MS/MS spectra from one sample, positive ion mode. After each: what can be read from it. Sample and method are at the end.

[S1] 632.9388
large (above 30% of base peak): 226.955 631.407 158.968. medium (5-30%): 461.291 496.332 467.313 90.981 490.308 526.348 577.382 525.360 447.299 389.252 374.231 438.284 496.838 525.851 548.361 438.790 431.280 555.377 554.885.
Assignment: Likely inorganic or metal-containing ion. A better scan would help confirm this. RT = 11.9 min

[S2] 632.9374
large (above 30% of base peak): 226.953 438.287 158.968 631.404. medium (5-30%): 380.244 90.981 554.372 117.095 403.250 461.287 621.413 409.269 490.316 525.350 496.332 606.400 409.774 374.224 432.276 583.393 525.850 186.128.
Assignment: Likely inorganic or metal-containing ion. A better scan would help confirm this. RT = 12.0 min

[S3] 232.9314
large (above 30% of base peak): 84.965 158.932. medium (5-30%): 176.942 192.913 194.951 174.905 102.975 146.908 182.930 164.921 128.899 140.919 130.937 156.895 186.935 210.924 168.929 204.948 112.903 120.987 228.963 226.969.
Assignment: Likely inorganic or metal-containing ion. RT = 12.5 min

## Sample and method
Source: Mus musculus
Acquired on: impact
Run details: health: healthy; time: day 21 post-infection; latitude and longitude as deposited: 32.84 N, 117.26 W; material: feces; treatment: uninfected control; extract: 50% methanol; infection phase: post; method: LC-MS C18 positive ESI, maXis Impact
